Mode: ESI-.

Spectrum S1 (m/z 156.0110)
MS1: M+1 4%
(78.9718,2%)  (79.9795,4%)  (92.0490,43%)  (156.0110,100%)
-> Formula candidates: C6H6NO2S- (score 0.64, explains 85%). Top candidate: [M-H]- of C6H7NO2S. Retention time: 7.8 min. Collision energy 30.

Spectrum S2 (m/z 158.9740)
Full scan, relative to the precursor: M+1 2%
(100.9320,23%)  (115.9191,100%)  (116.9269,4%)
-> Likely inorganic or metal-containing ion. Retention time: 7.8 min. Collision energy 30.

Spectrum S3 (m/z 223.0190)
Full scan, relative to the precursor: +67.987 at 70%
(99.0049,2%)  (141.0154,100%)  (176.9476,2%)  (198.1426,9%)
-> Formula candidates: C5H7N2O8- (score 0.09, explains 54%). Retention time: 7.8 min. Collision energy 30.

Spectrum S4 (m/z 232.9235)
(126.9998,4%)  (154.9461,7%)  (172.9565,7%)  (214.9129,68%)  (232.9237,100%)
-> Likely inorganic or metal-containing ion. Retention time: 7.8 min. Collision energy 30.

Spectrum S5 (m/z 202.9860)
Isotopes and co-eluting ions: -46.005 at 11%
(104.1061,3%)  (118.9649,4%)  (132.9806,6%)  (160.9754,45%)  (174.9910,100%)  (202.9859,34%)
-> Losses from the precursor: CO to 174.9910, C2H2O to 160.9754. Formula candidates: C6H4ClN2O4- (score 0.31, explains 92%). Retention time: 7.8 min. Collision energy 30.

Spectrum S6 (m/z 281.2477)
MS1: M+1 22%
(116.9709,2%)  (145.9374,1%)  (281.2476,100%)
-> Tentative composition C18H33O2-. A better scan would help confirm this. Retention time: 7.8 min. Collision energy 30.

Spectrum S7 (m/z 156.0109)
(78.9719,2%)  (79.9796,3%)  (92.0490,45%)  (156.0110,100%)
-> Formula candidates: C6H6NO2S- (score 0.69, explains 93%). Top candidate: [M-H]- of C6H7NO2S. Retention time: 7.8 min. Collision energy 30.

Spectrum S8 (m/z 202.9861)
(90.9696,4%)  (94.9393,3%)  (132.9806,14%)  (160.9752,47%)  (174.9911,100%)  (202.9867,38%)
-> Losses from the precursor: CO to 174.9911, C2H2O to 160.9752. Formula candidates: C6H4ClN2O4- (score 0.18, explains 93%). Retention time: 7.8 min. Collision energy 30.

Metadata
Organism or sample type: Homo sapiens
Instrument: Thermo Q Exactive Plus Orbitrap
Study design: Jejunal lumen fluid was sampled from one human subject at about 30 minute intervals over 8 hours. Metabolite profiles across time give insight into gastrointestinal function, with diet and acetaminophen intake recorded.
Time: time point 8
Material: jejunum lumen supernatant
Method: CSH, negative mode
This injection: factor: Time point 8
Dataset: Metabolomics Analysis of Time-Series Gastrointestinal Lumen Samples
